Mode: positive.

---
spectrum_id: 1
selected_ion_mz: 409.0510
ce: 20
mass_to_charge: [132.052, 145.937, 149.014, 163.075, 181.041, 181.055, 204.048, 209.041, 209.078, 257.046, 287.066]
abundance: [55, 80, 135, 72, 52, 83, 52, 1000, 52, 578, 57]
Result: Candidate ion formulas, none certain: C17H17N2O6S2+ 0.12. RT = 17 s

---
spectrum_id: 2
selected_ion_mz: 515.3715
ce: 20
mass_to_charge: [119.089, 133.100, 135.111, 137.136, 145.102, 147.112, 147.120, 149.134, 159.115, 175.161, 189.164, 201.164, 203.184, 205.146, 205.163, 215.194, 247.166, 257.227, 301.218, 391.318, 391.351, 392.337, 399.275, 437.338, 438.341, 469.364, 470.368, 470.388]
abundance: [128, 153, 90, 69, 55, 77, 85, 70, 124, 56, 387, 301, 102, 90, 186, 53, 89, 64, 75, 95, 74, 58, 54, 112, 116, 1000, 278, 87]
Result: Best ion formula, uncertain: C32H51O5+. RT = 141 s.
Fragment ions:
  469.364: C31H49O3+ (loss of CH2O2)
  437.338: C30H45O2+ (loss of C2H6O3)
  391.318: C25H43O3+
  301.218: C20H29O2+
  257.227: C19H29+
  201.164: C15H21+
  189.164: C14H21+
  159.115: C12H15+
  149.134: C11H17+
  145.102: C11H13+
  133.100: C10H13+

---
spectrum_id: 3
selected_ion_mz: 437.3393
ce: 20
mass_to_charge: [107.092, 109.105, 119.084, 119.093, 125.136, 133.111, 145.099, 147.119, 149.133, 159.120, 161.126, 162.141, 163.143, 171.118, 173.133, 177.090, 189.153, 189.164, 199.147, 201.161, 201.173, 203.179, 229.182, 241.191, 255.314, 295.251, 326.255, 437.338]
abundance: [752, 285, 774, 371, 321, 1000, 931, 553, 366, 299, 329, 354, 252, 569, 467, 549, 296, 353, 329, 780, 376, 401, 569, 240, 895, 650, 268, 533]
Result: Best ion formula, uncertain: C30H45O2+. Much of the strong signal is not assigned to this ion. RT = 154 s

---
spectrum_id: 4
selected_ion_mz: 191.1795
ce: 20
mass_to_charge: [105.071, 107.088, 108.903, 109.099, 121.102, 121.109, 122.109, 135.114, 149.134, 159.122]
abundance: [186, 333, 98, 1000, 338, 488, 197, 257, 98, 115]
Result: Best ion formula, uncertain: C14H23+. Much of the strong signal is not assigned to this ion. RT = 178 s

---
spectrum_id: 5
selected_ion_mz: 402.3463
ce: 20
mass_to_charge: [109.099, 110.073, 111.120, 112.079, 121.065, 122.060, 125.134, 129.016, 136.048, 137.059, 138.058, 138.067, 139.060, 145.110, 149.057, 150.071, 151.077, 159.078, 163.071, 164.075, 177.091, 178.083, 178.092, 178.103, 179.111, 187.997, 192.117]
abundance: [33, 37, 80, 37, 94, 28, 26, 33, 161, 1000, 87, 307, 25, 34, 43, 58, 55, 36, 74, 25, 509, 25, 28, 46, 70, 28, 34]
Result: Candidate ion formulas, none certain: C25H44N3O+ 0.18. RT = 236 s

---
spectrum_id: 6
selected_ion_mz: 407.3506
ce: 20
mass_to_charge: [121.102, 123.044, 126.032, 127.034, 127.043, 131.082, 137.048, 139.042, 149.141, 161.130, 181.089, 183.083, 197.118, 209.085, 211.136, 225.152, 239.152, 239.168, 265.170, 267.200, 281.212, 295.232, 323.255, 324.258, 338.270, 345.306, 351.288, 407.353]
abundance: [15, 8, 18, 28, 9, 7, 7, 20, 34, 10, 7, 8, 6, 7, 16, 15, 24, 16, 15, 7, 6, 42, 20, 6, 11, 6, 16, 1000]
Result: Mass differences fit C4H8 to 351.288. Small ions: 149.141 C5H17N4O+, 121.102 C9H13+. RT = 245 s

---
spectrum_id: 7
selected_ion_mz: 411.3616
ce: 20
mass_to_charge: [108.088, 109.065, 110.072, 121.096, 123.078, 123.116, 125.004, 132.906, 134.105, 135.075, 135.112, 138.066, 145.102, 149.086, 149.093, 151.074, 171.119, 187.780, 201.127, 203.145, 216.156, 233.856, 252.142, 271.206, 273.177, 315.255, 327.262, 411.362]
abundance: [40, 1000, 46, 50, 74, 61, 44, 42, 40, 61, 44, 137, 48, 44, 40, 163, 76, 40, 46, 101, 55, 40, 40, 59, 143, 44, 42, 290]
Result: Best ion formula, uncertain: C29H47O+. Another ion of the same compound would help confirm this. RT = 250 s.
Fragment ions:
  411.362: C29H47O+ (precursor)
  271.206: C19H27O+
  201.127: C14H17O+
  145.102: C11H13+
  123.116: C9H15+
  109.065: C7H9O+

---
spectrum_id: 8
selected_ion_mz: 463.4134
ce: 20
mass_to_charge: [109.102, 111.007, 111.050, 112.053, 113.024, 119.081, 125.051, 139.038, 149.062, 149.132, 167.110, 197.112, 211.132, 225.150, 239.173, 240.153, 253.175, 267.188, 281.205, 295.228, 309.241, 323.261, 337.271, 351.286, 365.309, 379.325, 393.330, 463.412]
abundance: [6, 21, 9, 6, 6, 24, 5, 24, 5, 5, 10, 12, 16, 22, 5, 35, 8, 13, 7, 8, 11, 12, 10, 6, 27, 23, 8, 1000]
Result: Small ions: 113.024 C5H5O3+, 109.102 C8H13+. RT = 300 s

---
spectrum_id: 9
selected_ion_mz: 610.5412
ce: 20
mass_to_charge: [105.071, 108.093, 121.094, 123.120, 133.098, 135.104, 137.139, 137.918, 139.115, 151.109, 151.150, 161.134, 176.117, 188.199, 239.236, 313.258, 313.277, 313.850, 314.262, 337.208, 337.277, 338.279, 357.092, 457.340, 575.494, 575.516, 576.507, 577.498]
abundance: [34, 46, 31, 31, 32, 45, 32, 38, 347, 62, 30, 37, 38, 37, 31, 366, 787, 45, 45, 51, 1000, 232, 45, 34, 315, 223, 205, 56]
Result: Best ion formula, uncertain: C37H72NO5+. RT = 306 s.
Fragment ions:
  337.277: C21H37O3+

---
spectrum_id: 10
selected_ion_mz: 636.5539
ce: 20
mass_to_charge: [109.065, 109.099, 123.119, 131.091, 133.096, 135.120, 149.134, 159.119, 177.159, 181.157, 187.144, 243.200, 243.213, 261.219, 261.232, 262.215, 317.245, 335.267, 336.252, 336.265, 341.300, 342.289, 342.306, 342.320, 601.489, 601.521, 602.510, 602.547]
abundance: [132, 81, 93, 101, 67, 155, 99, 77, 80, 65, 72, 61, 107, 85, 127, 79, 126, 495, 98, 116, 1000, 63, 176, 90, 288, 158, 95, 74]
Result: Ion formula C39H74NO5+; adduct and structure open. Much of the strong signal is not assigned to this ion. RT = 316 s

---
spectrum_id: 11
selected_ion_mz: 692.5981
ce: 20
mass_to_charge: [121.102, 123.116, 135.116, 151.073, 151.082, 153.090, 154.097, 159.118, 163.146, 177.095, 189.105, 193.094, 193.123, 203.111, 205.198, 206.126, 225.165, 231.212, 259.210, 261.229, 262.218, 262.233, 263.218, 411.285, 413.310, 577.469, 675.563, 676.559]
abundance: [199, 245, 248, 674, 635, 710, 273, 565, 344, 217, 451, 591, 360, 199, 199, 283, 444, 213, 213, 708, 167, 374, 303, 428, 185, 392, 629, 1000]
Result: Small ions: 121.102 C9H13+. RT = 442 s

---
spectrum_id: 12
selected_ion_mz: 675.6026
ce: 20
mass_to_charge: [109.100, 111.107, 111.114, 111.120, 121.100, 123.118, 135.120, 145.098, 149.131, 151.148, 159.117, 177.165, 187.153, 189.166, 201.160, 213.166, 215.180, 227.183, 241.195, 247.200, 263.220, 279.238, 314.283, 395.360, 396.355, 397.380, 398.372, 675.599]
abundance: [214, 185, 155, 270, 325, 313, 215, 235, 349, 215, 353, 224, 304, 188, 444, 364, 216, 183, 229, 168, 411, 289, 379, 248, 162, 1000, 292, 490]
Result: Ion formula C47H79O2+; adduct and structure open. Another ion of the same compound would help confirm this. RT = 534 s

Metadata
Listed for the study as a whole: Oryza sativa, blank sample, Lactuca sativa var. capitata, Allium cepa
MS platform: Waters Xevo G2 Q-Tof
This injection: tissue: pericarp; organism: Actinidia deliciosa
Data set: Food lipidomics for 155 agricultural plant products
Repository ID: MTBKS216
